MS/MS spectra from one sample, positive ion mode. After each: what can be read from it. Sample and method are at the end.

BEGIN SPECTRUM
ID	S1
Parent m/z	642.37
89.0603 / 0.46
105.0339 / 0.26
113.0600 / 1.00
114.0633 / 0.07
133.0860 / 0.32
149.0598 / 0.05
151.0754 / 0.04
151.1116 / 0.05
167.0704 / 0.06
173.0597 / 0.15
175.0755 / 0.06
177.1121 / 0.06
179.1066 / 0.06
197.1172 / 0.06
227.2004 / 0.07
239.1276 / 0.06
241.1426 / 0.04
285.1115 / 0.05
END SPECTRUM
Low-mass fragments fit 113.0600 C6H9O2+, 89.0603 C4H9O2+. Commonly read as 89.0603 (polyethylene glycol unit), though other structures fit. No confident formula. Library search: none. Retention 16.2 min.

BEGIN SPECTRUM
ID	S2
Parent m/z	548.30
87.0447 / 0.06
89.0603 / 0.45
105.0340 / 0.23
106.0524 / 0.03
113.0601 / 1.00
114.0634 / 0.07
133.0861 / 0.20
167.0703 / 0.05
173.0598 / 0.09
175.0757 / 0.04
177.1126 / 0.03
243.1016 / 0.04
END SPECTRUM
Low-mass fragments fit 113.0601 C6H9O2+, 89.0603 C4H9O2+, 87.0447 C4H7O2+. Commonly read as 89.0603 (polyethylene glycol unit), though other structures fit. No confident formula. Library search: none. Retention 16.3 min.

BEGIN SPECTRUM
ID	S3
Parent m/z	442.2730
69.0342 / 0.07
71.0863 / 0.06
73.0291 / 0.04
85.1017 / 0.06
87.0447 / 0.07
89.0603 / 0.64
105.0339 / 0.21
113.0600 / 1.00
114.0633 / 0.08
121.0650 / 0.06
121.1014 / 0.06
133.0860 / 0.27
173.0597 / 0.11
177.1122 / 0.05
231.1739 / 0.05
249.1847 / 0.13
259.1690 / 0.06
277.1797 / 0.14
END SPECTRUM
Low-mass fragments fit 121.1014 C9H13+, 121.0650 C8H9O+, 113.0600 C6H9O2+, 89.0603 C4H9O2+, 87.0447 C4H7O2+, 85.1017 C6H13+, 71.0863 C5H11+, 69.0342 C4H5O+. Commonly read as 89.0603 (polyethylene glycol unit), though other structures fit. No confident formula. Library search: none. Retention 16.1 min.

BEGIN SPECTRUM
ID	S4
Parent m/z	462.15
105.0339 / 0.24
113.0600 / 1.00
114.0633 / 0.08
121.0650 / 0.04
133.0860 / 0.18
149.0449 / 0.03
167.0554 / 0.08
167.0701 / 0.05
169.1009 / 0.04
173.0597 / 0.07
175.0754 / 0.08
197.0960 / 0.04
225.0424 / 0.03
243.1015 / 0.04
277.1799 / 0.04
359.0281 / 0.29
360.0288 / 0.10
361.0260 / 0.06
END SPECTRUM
Reads as siloxane background ion. (p = 0.95). Retention 16.1 min.

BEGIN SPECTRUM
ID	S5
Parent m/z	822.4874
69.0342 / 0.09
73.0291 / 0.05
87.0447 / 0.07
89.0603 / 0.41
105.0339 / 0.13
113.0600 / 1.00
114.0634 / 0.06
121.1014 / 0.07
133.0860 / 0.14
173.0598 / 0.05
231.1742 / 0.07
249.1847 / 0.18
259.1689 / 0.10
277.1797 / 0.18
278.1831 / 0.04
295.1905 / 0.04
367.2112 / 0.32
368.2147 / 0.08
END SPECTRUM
Low-mass fragments fit 121.1014 C9H13+, 113.0600 C6H9O2+, 89.0603 C4H9O2+, 87.0447 C4H7O2+, 69.0342 C4H5O+. Commonly read as 89.0603 (polyethylene glycol unit), though other structures fit. No confident formula. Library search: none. Retention 16.2 min.

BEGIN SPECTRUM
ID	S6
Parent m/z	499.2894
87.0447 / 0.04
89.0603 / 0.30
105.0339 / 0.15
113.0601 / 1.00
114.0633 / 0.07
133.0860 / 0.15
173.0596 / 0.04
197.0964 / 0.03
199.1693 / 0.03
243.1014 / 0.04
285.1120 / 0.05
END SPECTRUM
Low-mass fragments fit 113.0601 C6H9O2+, 89.0603 C4H9O2+. Commonly read as 89.0603 (polyethylene glycol unit), though other structures fit. No confident formula. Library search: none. Retention 16.1 min.

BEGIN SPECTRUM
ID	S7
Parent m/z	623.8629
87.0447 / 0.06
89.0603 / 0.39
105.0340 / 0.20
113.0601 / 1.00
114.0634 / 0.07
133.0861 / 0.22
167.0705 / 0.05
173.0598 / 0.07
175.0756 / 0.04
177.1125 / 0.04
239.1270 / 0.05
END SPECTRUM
Low-mass fragments fit 113.0601 C6H9O2+, 89.0603 C4H9O2+, 87.0447 C4H7O2+. Commonly read as 89.0603 (polyethylene glycol unit), though other structures fit. No confident formula. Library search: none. Retention 16.1 min.

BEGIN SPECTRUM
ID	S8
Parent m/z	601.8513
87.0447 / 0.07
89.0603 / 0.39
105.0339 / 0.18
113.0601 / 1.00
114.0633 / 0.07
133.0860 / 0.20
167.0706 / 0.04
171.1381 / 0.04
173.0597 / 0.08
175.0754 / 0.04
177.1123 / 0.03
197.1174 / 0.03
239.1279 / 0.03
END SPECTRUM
Low-mass fragments fit 113.0601 C6H9O2+, 89.0603 C4H9O2+, 87.0447 C4H7O2+. Commonly read as 89.0603 (polyethylene glycol unit), though other structures fit. No confident formula. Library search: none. Retention 16.2 min.

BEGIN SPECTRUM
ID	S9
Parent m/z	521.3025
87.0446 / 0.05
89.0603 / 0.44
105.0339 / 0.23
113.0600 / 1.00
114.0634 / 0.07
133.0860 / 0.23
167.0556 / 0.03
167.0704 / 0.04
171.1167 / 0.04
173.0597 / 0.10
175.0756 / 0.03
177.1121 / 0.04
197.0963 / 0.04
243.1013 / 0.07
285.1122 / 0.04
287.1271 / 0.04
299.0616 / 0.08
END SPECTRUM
Low-mass fragments fit 113.0600 C6H9O2+, 89.0603 C4H9O2+, 87.0446 C4H7O2+. Commonly read as 89.0603 (polyethylene glycol unit), though other structures fit. No confident formula. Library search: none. Retention 16.2 min.

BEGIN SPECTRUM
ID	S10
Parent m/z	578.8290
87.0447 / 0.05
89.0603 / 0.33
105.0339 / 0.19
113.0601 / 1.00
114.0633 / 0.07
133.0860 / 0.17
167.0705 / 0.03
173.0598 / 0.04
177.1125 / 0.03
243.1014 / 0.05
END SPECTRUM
Low-mass fragments fit 113.0601 C6H9O2+, 89.0603 C4H9O2+. Commonly read as 89.0603 (polyethylene glycol unit), though other structures fit. No confident formula. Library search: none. Retention 16.1 min.

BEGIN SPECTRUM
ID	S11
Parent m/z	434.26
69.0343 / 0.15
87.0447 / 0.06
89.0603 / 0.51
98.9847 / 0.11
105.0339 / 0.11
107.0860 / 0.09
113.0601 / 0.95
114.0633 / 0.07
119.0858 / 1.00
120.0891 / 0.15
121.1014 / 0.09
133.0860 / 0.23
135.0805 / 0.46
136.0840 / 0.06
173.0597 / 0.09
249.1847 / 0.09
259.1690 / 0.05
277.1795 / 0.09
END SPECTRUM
Low-mass fragments fit 121.1014 C9H13+, 119.0858 C9H11+, 113.0601 C6H9O2+, 107.0860 C8H11+, 89.0603 C4H9O2+, 87.0447 C4H7O2+, 69.0343 C4H5O+. Commonly read as 89.0603 (polyethylene glycol unit), though other structures fit. No confident formula. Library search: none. Retention 16.2 min.

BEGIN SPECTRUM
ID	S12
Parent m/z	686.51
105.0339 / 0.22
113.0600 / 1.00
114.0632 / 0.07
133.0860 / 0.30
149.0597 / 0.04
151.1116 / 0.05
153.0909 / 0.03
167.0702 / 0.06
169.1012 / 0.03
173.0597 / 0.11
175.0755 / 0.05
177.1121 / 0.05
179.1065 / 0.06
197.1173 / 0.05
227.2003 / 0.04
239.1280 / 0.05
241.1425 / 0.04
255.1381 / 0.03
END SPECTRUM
Low-mass fragments fit 113.0600 C6H9O2+. No confident formula. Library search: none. Retention 16.2 min.

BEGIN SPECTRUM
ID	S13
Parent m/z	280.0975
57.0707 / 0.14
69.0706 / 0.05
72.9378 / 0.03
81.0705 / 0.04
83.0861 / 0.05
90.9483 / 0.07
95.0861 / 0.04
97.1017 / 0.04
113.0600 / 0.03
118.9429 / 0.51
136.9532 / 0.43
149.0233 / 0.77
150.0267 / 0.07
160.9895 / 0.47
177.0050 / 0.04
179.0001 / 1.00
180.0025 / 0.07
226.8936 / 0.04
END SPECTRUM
Low-mass fragments fit 69.0706 C5H9+, 57.0707 C4H9+. No confident formula. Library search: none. Retention 16.2 min.

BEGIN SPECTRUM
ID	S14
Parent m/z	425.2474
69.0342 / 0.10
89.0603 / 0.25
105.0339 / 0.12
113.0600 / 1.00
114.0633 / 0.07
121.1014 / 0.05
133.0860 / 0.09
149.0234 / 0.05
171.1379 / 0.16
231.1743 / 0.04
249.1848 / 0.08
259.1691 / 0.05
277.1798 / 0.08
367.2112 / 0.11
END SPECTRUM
Low-mass fragments fit 113.0600 C6H9O2+, 89.0603 C4H9O2+, 69.0342 C4H5O+. Commonly read as 89.0603 (polyethylene glycol unit), though other structures fit. No confident formula. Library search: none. Retention 16.1 min.

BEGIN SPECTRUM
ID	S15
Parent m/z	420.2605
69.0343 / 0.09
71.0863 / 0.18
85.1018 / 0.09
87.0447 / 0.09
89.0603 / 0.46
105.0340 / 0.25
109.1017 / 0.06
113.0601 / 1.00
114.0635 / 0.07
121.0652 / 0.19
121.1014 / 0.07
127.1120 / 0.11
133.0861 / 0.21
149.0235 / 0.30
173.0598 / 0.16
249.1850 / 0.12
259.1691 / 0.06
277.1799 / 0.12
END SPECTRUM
Low-mass fragments fit 127.1120 C8H15O+, 121.1014 C9H13+, 121.0652 C8H9O+, 113.0601 C6H9O2+, 109.1017 C8H13+, 89.0603 C4H9O2+, 87.0447 C4H7O2+, 85.1018 C6H13+, 71.0863 C5H11+, 69.0343 C4H5O+. Commonly read as 89.0603 (polyethylene glycol unit), though other structures fit. No confident formula. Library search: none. Retention 16.3 min.

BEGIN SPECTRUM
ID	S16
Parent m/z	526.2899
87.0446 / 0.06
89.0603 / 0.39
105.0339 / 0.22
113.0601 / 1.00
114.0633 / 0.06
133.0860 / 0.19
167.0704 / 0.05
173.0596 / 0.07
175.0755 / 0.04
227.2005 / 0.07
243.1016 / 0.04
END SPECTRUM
Low-mass fragments fit 113.0601 C6H9O2+, 89.0603 C4H9O2+, 87.0446 C4H7O2+. Commonly read as 89.0603 (polyethylene glycol unit), though other structures fit. No confident formula. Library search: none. Retention 16.2 min.

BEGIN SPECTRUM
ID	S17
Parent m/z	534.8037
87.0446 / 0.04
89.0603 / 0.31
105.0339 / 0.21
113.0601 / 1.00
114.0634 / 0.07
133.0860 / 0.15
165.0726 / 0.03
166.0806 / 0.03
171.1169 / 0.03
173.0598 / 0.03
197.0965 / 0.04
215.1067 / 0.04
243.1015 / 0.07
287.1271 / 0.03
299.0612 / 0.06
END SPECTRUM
Low-mass fragments fit 113.0601 C6H9O2+, 89.0603 C4H9O2+. Commonly read as 89.0603 (polyethylene glycol unit), though other structures fit. No confident formula. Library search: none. Retention 16.2 min.

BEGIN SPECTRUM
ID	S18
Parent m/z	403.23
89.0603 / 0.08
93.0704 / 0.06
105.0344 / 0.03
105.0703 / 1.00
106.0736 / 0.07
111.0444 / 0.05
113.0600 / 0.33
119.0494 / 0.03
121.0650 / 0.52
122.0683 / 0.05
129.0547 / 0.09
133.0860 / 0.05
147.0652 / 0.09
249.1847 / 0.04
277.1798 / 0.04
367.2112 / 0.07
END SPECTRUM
Low-mass fragments fit 121.0650 C8H9O+, 113.0600 C6H9O2+, 105.0703 C8H9+, 93.0704 C7H9+, 89.0603 C4H9O2+. No confident formula. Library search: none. Retention 16.2 min.

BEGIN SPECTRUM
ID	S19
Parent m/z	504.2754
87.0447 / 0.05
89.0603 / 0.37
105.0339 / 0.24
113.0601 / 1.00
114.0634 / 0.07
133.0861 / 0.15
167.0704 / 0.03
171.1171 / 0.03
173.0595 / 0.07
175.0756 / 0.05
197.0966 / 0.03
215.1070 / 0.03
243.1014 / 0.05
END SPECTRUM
Low-mass fragments fit 113.0601 C6H9O2+, 89.0603 C4H9O2+, 87.0447 C4H7O2+. Commonly read as 89.0603 (polyethylene glycol unit), though other structures fit. No confident formula. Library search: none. Retention 16.3 min.

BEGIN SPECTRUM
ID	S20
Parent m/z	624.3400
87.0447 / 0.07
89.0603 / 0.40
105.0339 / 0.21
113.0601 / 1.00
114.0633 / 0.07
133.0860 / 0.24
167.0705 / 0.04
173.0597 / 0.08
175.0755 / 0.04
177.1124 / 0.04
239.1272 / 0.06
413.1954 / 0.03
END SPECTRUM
Low-mass fragments fit 113.0601 C6H9O2+, 89.0603 C4H9O2+, 87.0447 C4H7O2+. Commonly read as 89.0603 (polyethylene glycol unit), though other structures fit. No confident formula. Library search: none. Retention 16.1 min.

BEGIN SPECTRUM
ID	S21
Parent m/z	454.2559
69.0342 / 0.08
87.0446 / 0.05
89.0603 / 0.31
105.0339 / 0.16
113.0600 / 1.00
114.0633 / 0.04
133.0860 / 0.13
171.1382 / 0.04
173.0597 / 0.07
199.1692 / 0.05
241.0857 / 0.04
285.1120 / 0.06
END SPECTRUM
Low-mass fragments fit 113.0600 C6H9O2+, 89.0603 C4H9O2+, 69.0342 C4H5O+. Commonly read as 89.0603 (polyethylene glycol unit), though other structures fit. No confident formula. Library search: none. Retention 16.3 min.

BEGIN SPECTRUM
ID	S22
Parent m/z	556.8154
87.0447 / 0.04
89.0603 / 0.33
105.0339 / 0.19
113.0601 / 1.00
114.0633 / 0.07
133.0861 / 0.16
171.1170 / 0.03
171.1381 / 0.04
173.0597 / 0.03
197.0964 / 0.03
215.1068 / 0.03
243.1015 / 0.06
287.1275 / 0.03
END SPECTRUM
Low-mass fragments fit 113.0601 C6H9O2+, 89.0603 C4H9O2+. Commonly read as 89.0603 (polyethylene glycol unit), though other structures fit. No confident formula. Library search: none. Retention 16.1 min.

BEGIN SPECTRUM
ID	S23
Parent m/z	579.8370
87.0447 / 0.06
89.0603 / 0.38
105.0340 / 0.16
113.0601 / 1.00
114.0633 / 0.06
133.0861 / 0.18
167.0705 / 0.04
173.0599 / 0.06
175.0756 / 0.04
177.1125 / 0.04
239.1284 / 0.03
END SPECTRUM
Low-mass fragments fit 113.0601 C6H9O2+, 89.0603 C4H9O2+, 87.0447 C4H7O2+. Commonly read as 89.0603 (polyethylene glycol unit), though other structures fit. No confident formula. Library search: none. Retention 16.3 min.

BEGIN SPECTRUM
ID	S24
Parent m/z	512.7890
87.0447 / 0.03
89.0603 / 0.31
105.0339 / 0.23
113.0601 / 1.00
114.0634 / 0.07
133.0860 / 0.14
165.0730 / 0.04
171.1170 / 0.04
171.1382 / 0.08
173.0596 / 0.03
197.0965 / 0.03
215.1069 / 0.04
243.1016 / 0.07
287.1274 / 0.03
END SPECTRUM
Low-mass fragments fit 113.0601 C6H9O2+, 89.0603 C4H9O2+. Commonly read as 89.0603 (polyethylene glycol unit), though other structures fit. No confident formula. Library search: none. Retention 16.2 min.

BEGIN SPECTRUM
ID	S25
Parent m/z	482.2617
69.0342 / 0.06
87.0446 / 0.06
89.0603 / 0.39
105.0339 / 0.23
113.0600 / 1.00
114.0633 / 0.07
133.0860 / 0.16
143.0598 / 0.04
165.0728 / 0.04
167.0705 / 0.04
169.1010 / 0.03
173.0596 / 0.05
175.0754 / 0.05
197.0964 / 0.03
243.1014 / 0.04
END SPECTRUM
Low-mass fragments fit 113.0600 C6H9O2+, 89.0603 C4H9O2+, 87.0446 C4H7O2+, 69.0342 C4H5O+. Commonly read as 89.0603 (polyethylene glycol unit), though other structures fit. No confident formula. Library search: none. Retention 16.3 min.

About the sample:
Source: Theonella swinhoei
Mass spectrometer: Q Exactive
Study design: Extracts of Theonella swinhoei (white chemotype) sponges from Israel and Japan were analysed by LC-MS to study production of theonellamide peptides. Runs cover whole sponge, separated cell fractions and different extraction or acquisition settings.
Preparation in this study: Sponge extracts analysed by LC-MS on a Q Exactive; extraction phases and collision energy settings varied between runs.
Dataset: Theonella swinhoei (white chemotype)
